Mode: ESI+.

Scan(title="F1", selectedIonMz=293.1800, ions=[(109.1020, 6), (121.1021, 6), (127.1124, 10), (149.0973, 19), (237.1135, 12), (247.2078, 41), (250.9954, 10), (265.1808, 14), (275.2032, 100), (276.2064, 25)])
Small ions: 121.1021 C9H13+, 109.1020 C8H13+. Retention time: 8.7 min.

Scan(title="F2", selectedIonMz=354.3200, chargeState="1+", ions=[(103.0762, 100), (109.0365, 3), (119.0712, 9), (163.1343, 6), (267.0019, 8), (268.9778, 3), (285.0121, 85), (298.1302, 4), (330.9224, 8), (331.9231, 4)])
Small ions: 119.0712 C5H11O3+, 103.0762 C5H11O2+. Retention time: 6.4 min.

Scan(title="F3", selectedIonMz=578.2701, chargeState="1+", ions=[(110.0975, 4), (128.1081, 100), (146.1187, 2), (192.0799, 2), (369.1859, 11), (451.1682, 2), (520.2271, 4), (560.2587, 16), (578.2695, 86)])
Ranked ion formulas (unconfirmed): C35H36N3O5+, score 0.63. If right, neutral C35H35N3O5, [M+H]+. Under C35H36N3O5+: assigned ions: 560.2587 C35H34N3O4+, 520.2271 C32H30N3O4+, 128.1081 C7H14NO+. Mass differences fit H2O to 560.2587. Retention time: 8.0 min.

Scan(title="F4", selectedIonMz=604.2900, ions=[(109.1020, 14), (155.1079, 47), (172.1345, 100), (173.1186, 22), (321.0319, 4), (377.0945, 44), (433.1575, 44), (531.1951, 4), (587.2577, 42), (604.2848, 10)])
Small ions: 173.1186 C9H17O3+, 172.1345 C9H18NO2+, 155.1079 C9H15O2+, 109.1020 C8H13+. Retention time: 7.7 min.

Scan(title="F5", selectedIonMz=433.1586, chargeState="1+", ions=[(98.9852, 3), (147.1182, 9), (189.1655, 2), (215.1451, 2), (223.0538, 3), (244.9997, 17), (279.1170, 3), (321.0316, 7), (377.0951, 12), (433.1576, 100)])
Ranked ion formulas (unconfirmed): C19H31O7P2+, score 0.09. Mass differences fit C4H8 to 377.0951. Small ions: 147.1182 C11H15+. Retention time: 7.1 min.

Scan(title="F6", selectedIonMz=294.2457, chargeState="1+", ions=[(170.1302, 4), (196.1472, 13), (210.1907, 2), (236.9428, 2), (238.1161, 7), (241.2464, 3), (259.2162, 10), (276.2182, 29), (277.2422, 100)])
The ion is C18H32NO2+. This scan alone may not settle the call. (p = 0.98). Retention time: 8.6 min.
Peaks: 277.2422 C18H31NO+•

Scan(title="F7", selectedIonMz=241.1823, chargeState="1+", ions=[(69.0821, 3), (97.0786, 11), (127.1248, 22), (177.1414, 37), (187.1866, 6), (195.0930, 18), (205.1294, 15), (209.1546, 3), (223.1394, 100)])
The ion is C14H25O3+. This scan alone may not settle the call. Much of the strong signal is not assigned to this ion. Retention time: 6.1 min.

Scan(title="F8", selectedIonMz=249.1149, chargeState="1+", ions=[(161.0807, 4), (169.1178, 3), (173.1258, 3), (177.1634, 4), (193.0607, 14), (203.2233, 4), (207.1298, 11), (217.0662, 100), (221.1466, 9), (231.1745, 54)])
Best ion formula, uncertain: C14H17O4+. This scan alone may not settle the call. Much of the strong signal is not assigned to this ion. Retention time: 6.7 min.

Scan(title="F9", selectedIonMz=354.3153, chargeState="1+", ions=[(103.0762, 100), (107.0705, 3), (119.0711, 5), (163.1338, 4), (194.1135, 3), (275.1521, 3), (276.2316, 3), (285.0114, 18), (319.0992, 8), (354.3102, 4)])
Ranked ion formulas (unconfirmed): C20H40N3O2+, score 0.10. Small ions: 103.0762 C5H11O2+. Retention time: 7.4 min.

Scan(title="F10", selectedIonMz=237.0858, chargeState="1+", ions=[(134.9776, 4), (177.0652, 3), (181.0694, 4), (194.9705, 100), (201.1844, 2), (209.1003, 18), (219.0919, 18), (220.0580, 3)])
Likely calcium adduct ion: CaC8H21O3S+. This scan alone may not settle the call. (p = 0.91). Retention time: 7.4 min.

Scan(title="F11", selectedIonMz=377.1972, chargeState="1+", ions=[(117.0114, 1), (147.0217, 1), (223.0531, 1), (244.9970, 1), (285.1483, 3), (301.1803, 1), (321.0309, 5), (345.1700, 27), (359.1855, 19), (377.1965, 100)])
Best ion formula, uncertain: C19H30NaO6+. (p = 0.85). Retention time: 8.2 min.
Peaks: 285.1483 C16H22NaO3+; 301.1803 C17H26NaO3+; 345.1700 C18H26NaO5+; 359.1855 C19H28NaO5+; 377.1965 C19H30NaO6+ precursor

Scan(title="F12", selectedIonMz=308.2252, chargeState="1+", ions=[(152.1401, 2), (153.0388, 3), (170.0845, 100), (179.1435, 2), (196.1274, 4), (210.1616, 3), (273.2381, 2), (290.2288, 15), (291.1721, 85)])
The ion is C18H30NO3+. This scan alone may not settle the call. Much of the strong signal is not assigned to this ion. Retention time: 6.9 min.

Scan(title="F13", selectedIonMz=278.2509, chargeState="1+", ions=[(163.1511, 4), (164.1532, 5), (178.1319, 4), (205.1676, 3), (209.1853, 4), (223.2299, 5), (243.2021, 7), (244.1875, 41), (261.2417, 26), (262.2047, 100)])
Best ion formula, uncertain: C18H32NO+. This scan alone may not settle the call. Much of the strong signal is not assigned to this ion. Retention time: 7.6 min.

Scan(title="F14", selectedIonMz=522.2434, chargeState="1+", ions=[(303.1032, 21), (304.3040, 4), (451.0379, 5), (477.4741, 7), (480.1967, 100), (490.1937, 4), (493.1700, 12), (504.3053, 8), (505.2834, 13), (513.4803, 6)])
Best ion formula, uncertain: C32H32N3O4+. (p = 0.62). Retention time: 8.2 min.
Peaks: 303.1032 C20H15O3+; 480.1967 C29H26N3O4+

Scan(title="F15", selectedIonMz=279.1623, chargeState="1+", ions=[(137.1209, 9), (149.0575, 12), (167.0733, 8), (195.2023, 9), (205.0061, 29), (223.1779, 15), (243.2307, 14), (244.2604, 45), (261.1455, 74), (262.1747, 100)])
Best ion formula, uncertain: C16H23O4+. This scan alone may not settle the call. Much of the strong signal is not assigned to this ion. Retention time: 4.4 min.

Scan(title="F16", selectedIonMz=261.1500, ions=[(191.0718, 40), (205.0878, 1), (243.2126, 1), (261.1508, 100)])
Ion C16H21O3+, likely [M+H]+ of C16H20O3; structure open. (p = 0.76). Retention time: 5.7 min.
Peaks: 191.0718 C11H11O3+; 261.1508 C16H21O3+ precursor

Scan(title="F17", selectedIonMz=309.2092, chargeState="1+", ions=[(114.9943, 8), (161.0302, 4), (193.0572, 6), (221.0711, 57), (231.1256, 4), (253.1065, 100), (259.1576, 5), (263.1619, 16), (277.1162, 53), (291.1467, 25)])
The ion is C18H29O4+. This scan alone may not settle the call. Much of the strong signal is not assigned to this ion. Retention time: 8.0 min.

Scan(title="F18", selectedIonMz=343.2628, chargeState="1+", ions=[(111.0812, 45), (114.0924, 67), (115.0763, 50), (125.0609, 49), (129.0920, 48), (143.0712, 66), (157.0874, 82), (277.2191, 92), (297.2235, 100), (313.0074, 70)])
Small ions: 143.0712 C7H11O3+, 129.0920 C7H13O2+, 125.0609 C7H9O2+, 115.0763 C6H11O2+, 114.0924 C6H12NO+, 111.0812 C7H11O+. Retention time: 7.5 min.

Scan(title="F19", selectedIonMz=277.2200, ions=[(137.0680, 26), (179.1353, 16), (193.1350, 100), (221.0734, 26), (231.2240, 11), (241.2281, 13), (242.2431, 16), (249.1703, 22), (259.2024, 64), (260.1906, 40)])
Best ion formula, uncertain: C18H29O2+. This scan alone may not settle the call. Much of the strong signal is not assigned to this ion. Retention time: 7.9 min.

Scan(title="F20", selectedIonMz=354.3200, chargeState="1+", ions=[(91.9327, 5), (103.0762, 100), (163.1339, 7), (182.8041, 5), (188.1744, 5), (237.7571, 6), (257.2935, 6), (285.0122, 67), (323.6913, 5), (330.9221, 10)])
Small ions: 103.0762 C5H11O2+. Retention time: 4.4 min.

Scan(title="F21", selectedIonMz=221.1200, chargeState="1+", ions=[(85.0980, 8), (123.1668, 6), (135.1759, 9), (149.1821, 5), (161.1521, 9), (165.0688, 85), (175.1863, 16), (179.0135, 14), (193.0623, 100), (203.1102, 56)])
Best ion formula, uncertain: C13H17O3+. This scan alone may not settle the call. Retention time: 8.1 min.

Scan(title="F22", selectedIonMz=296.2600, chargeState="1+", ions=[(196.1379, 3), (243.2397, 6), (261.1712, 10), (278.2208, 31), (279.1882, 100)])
The ion is C18H34NO2+. This scan alone may not settle the call. Much of the strong signal is not assigned to this ion. Retention time: 7.8 min.

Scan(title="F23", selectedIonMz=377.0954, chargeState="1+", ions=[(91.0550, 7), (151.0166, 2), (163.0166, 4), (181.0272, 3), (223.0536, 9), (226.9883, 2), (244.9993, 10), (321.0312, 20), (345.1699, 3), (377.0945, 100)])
Mass differences fit C4H8 to 321.0312. Small ions: 91.0550 C7H7+. Possible markers: 91.0550 (benzyl or tropylium). Retention time: 4.8 min.

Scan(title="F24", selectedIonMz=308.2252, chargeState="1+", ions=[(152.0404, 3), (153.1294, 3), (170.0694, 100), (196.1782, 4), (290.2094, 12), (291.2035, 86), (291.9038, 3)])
Best ion formula, uncertain: C18H30NO3+. Much of the strong signal is not assigned to this ion. Retention time: 6.8 min.

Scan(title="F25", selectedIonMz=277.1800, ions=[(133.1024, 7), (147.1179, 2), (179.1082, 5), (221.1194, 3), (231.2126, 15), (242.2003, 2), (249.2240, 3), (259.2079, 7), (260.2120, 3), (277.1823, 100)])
Best ion formula, uncertain: C17H25O3+. Retention time: 6.7 min.

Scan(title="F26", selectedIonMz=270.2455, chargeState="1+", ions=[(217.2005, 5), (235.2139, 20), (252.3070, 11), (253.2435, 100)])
The ion is C16H32NO2+. This scan alone may not settle the call. Much of the strong signal is not assigned to this ion. Retention time: 6.2 min.

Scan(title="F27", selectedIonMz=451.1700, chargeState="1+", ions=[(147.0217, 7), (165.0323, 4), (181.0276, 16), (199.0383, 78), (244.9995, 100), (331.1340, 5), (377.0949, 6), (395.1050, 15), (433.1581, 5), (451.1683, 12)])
Best ion formula, uncertain: C19H33O8P2+. (p = 0.51). Retention time: 4.5 min.
Peaks: 147.0217 C5H8O3P+; 165.0323 C5H10O4P+; 181.0276 C5H10O5P+; 244.9995 C5H11O7P2+; 377.0949 C15H23O7P2+; 395.1050 C15H25O8P2+; 433.1581 C19H31O7P2+; 451.1683 C19H33O8P2+ precursor

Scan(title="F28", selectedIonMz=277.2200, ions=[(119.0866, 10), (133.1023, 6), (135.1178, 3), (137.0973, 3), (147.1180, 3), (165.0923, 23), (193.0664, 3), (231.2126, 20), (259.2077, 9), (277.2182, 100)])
Best ion formula, uncertain: C18H29O2+. (p = 0.80). Retention time: 9.0 min.
Peaks: 119.0866 C9H11+; 133.1023 C10H13+; 135.1178 C10H15+; 137.0973 C9H13O+; 147.1180 C11H15+; 165.0923 C10H13O2+; 231.2126 C17H27+; 259.2077 C18H27O+; 277.2182 C18H29O2+ precursor

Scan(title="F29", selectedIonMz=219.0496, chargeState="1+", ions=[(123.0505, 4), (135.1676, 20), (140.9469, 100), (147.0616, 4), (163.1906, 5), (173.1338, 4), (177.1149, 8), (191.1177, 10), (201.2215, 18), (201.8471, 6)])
The ion is C12H11O2S+. This scan alone may not settle the call. Much of the strong signal is not assigned to this ion. Retention time: 5.8 min.

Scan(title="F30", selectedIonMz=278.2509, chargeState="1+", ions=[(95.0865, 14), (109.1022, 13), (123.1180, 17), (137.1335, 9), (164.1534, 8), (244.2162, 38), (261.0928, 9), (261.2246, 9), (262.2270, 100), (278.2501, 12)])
The ion is C18H32NO+. This scan alone may not settle the call. Retention time: 7.6 min.

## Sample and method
Source: Mus musculus
Instrument: LTQ Orbitrap Velos
Preparation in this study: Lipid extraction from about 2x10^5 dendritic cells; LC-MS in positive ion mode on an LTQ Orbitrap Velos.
Time: 24 h
Method: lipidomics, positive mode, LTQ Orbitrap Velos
Treatment: West Nile virus wild type (WNV-NY)
Material: dendritic cells
Project: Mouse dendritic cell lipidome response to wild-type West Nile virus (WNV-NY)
Keywords: omics, proteomics, West Nile virus
